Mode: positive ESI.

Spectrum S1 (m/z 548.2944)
86.0963   67 (C5H12N+) | 104.1068   639 (C5H14NO+) | 184.0730   999 | 207.9977   57 (C3H8NNaO6P+) | 341.3048   67 (C21H41O3+)
443.2527   47 (C21H41NaO6P+) | 461.2627   173 (C21H43NaO7P+ loss of C3H5NO2) | 530.3595   45
Ion formula probably C24H48NNaO9P+. Another ion of the same compound would help confirm this. The spectrum may be mixed. Elutes at 404 s. CE 27.5.

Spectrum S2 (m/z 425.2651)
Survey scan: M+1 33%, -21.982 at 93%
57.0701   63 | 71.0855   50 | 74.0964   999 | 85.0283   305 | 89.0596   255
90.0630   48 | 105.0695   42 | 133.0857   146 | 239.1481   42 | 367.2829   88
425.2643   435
The ion is C25H38NaO4+. Another ion of the same compound would help confirm this. Elutes at 404 s. CE 27.5.

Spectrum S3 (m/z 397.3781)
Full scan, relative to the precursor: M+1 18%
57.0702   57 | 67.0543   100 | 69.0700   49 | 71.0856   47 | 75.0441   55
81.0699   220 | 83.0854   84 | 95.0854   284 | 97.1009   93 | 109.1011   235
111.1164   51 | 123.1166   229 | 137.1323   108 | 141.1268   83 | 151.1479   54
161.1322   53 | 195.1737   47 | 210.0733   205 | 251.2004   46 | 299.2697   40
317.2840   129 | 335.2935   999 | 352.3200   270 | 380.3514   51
Tentative formulas, best first: C24H49N2O2+ 0.56. Top candidate: [M+H]+ of C24H48N2O2. If C24H49N2O2+: main product ions: 380.3514 C24H46NO2+, 352.3200 C22H42NO2+, 299.2697 C17H35N2O2+, 195.1737 C13H23O+, 161.1322 C12H17+, 151.1479 C11H19+, 141.1268 C9H17O+, 137.1323 C10H17+, 123.1166 C9H15+, 111.1164 C8H15+, 109.1011 C8H13+, 97.1009 C7H13+, 95.0854 C7H11+, 83.0854 C6H11+, 81.0699 C6H9+, 75.0441 C3H7O2+, 71.0856 C5H11+, 69.0700 C5H9+, 67.0543 C5H7+, 57.0702 C4H9+. Mass differences fit C2H7N to 352.3200. Elutes at 404 s. CE 27.5.

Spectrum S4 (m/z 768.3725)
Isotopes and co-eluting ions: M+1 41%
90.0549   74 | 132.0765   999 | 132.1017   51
By mass alone: 132.1017 C6H14NO2+, 90.0549 C3H8NO2+. Elutes at 404 s. CE 27.5.

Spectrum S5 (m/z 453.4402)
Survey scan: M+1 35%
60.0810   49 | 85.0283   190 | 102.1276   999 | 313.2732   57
Tentative formulas, best first: C28H57N2O2+ 0.82. Top candidate: [M+H]+ of C28H56N2O2. If C28H57N2O2+: main product ions: 102.1276 C6H16N+, 85.0283 C4H5O2+, 60.0810 C3H10N+. Elutes at 404 s. CE 27.5.

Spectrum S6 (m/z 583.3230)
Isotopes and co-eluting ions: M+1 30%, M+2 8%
57.0702   91 (C4H9+) | 71.0855   106 (C5H11+) | 81.0697   70 (C6H9+) | 83.0854   52 (C6H11+) | 85.1011   92 (C6H13+)
95.0854   117 (C7H11+) | 97.1011   86 (C7H13+) | 98.9840   95 (H4O4P+) | 109.0283   56 (C6H5O2+) | 109.1011   74 (C8H13+)
111.1167   43 (C8H15+) | 123.1167   48 (C9H15+) | 155.0101   999 (C3H8O5P+) | 267.2676   59 (C18H35O+) | 317.0625   46 (C9H18O10P+)
341.3042   582 (C21H41O3+)
Probably LPI 18:0, C27H53O12P, as [M+H-H2O]+. Elutes at 405 s. CE 27.5.

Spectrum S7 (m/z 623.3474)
159.0583   103 (C6H11N2OS+) | 175.0536   52 | 176.9921   55 | 183.0414   62 (C5H12O5P+) | 184.0728   47
184.0963   102 (C9H14NO3+) | 203.0517   72 (C12H11OS+) | 243.1157   78 | 261.1260   734 (C11H21N2O3S+) | 265.0077   173
283.0181   353 (C12H12O4PS+) | 341.3042   288 (C21H41O3+) | 359.1028   81 (C11H24N2O7PS+) | 443.2520   331 | 461.2630   55
525.3709   999 (C29H53N2O4S+ loss of H3PO4)
[M+H]+ of C29H55N2O8PS; a weak lead is CCCCCCCCC=CCCCCCCCC(=O)SCCNC(=O)CCNC(=O)C(O)C(C)(C)COP(=O)(O)O or something close to it. Likely class: Carboxylic acids and derivatives. The spectrum may be mixed. Elutes at 405 s. CE 27.5.
Structure candidates for C29H55N2O8PS [M+H]+, most likely first: CCCCCCCCC=CCCCCCCCC(=O)SCCNC(=O)CCNC(=O)C(O)C(C)(C)COP(=O)(O)O 0.64 | none of these 0.36

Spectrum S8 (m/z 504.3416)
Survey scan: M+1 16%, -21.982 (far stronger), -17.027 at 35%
85.0283   117 (C4H5O2+) | 86.0963   137 (C5H12N+) | 104.1068   662 (C5H14NO+) | 445.2677   999 (C21H43NaO6P+ loss of C3H9N) | 461.2548   43
504.3399   95 (C24H52NNaO6P+ precursor)
A weak lead: LPC O-16:0, C24H52NO6P, [M+Na]+. Elutes at 405 s. CE 27.5.

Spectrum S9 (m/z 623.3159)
159.0585   88 | 175.0531   58 | 183.0413   82 | 184.0968   124 | 243.1157   62 (C19H15+)
261.1262   743 (C19H17O+) | 265.0077   62 (C6H11NaO8P+) | 265.2517   42 (C18H33O+) | 283.0182   140 (C6H13NaO9P+) | 341.3041   131 (C21H41O3+)
359.1027   70 | 443.2520   127 (C21H41NaO6P+) | 525.3714   999 | 623.3148   103 (C27H53NaO12P+ precursor)
The ion is C27H53NaO12P+. This scan alone may not settle the call. The spectrum may be mixed. Elutes at 407 s. CE 27.5.

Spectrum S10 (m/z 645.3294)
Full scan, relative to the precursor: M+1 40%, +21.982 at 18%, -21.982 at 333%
89.0596   107 | 286.9892   269 | 435.3008   383 | 465.2346   611 | 491.2910   131
547.3530   999 (C29H52N2NaO4S+ loss of H3PO4) | 565.3623   277 (C29H54N2NaO5S+ loss of HPO3) | 627.3204   40 (C29H53N2NaO7PS+ loss of H2O) | 645.3293   959 (C29H55N2NaO8PS+ precursor)
[M+Na]+ of C29H55N2O8PS; a weak lead is CCCCCCCCC=CCCCCCCCC(=O)SCCNC(=O)CCNC(=O)C(O)C(C)(C)COP(=O)(O)O or something close to it. Likely class: Carboxylic acids and derivatives. Another ion of the same compound would help confirm this. Elutes at 407 s. CE 27.5.

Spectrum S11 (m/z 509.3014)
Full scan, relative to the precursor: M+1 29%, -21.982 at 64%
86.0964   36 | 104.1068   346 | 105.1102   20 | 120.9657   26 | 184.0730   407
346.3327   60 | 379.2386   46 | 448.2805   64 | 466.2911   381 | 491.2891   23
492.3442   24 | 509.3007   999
By mass alone: 104.1068 C5H14NO+, 86.0964 C5H12N+. Commonly read as 104.1068 (choline), though other structures fit. Elutes at 407 s. CE 27.5.

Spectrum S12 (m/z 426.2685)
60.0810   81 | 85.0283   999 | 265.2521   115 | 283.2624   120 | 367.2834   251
By mass alone: 85.0283 C4H5O2+, 60.0810 C3H10N+. Commonly read as 85.0283 (the acylcarnitine marker), though other structures fit. The spectrum may be mixed. Elutes at 407 s. CE 27.5.

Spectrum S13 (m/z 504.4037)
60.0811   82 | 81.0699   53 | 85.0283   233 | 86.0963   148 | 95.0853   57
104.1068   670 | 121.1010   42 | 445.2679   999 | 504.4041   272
By mass alone: 104.1068 C5H14NO+, 95.0853 C7H11+, 86.0963 C5H12N+, 85.0283 C4H5O2+, 81.0699 C6H9+, 60.0811 C3H10N+. Commonly read as 104.1068 (choline), 85.0283 (the acylcarnitine marker), though other structures fit. The spectrum may be mixed. Elutes at 408 s. CE 27.5.

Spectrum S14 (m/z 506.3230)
60.0810   49 (C3H10N+) | 86.0963   300 (C5H12N+) | 104.1068   999 (C5H14NO+) | 124.9996   111 (C2H6O4P+) | 181.0256   186 (C5H10O5P+)
184.0730   289 | 240.0990   205 (C8H19NO5P+)
Likely formula C25H48NO7P ([M+H]+, ion C25H49NO7P+). Likely class: Glycerophospholipids. The spectrum may be mixed. Elutes at 408 s. CE 27.5.

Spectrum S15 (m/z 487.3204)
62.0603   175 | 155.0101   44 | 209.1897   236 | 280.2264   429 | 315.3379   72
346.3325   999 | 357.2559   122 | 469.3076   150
Tentative formulas, best first: C25H47N2O5S+ 0.19. By mass alone: 62.0603 C2H8NO+. The spectrum may be mixed. Elutes at 408 s. CE 27.5.

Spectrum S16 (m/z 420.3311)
57.0702   88 (C4H9+) | 67.0544   50 (C5H7+) | 79.0541   40 (C6H7+) | 81.0699   69 (C6H9+) | 91.0541   65 (C7H7+)
93.0698   80 (C7H9+) | 95.0854   66 (C7H11+) | 105.0697   47 (C8H9+) | 107.0854   56 (C8H11+) | 109.1011   42 (C8H13+)
119.0854   83 (C9H11+) | 121.1009   64 (C9H13+) | 131.0855   70 (C10H11+) | 133.1010   81 (C10H13+) | 135.1167   41 (C10H15+)
143.0856   42 (C11H11+) | 145.1008   60 (C11H13+) | 147.1168   45 (C11H15+) | 159.1166   52 (C12H15+) | 161.1318   44 (C12H17+)
171.1376   999 (C10H19O2+) | 185.1324   42 (C14H17+)
Likely Triethylene glycol bis(2-ethylhexanoate), CCCCC(CC)C(=O)OCCOCCOCCOC(=O)C(CC)CCCC or a close isomer (C22H42O6, [M+NH4]+). The spectrum may be mixed. Elutes at 408 s. CE 27.5.
Structure candidates for C22H42O6 [M+NH4]+, most likely first: Triethylene glycol bis(2-ethylhexanoate), CCCCC(CC)C(=O)OCCOCCOCCOC(=O)C(CC)CCCC 0.45 | 2-[2-(2-octanoyloxyethoxy)ethoxy]ethyl octanoate, CCCCCCCC(=O)OCCOCCOCCOC(=O)CCCCCCC 0.14 | none of these 0.41

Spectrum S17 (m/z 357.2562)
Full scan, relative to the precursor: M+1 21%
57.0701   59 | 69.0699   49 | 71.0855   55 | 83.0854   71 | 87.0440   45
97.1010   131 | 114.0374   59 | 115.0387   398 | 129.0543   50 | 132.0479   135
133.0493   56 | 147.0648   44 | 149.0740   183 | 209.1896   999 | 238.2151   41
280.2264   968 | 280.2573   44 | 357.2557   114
By mass alone: 115.0387 C5H7O3+, 97.1010 C7H13+, 83.0854 C6H11+, 71.0855 C5H11+, 57.0701 C4H9+. Elutes at 408 s. CE 27.5.

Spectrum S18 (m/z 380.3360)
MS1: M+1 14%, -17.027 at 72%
57.0702   199 (C4H9+) | 71.0855   169 (C5H11+) | 85.1011   147 (C6H13+) | 89.0596   999 | 99.1165   49 (C7H15+)
107.0701   108 (C4H11O3+) | 133.0856   448 | 151.0962   76 (C6H15O4+) | 177.1113   99 | 195.1223   341 (C8H19O5+)
363.3098   95 (C20H43O5+ loss of NH3)
Likely 3,6,9,12-Tetraoxatetracosan-1-ol, CCCCCCCCCCCCOCCOCCOCCOCCO or a close isomer (C20H42O5, [M+NH4]+). Likely class: Organooxygen compounds. Elutes at 409 s. CE 27.5.
Structure candidates for C20H42O5 [M+NH4]+, most likely first: 3,6,9,12-Tetraoxatetracosan-1-ol, CCCCCCCCCCCCOCCOCCOCCOCCO 0.81 | 2-[2-[2-[2-(5-methylundecoxy)ethoxy]ethoxy]ethoxy]ethanol, CCCCCCC(C)CCCCOCCOCCOCCOCCO 0.05 | none of these 0.14

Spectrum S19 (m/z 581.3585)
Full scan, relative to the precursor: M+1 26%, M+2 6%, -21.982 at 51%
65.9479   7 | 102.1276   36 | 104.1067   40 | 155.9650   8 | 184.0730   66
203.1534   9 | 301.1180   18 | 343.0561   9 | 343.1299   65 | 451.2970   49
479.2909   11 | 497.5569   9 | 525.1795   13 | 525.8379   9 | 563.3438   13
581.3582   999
By mass alone: 104.1067 C5H14NO+, 102.1276 C6H16N+. Commonly read as 104.1067 (choline), though other structures fit. Elutes at 410 s. CE 27.5.

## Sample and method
Acquired on: Thermo Q Exactive Orbitrap
Study design: Heart lipidomics of wild type and CHCHD10 S55L heterozygous knock-in mice fed a control or high fat diet from in utero until 75 days. The study tests how high fat diet alters the heart lipid profile in mutant versus wild type mice.
Run type: pooled QC
Method: positive mode
This injection: sample source: Heart; material: Heart; chromatography: Reversed phase; Imtakt Cadenza CD-C18 (150 x 2.1mm, 3um)
Dataset: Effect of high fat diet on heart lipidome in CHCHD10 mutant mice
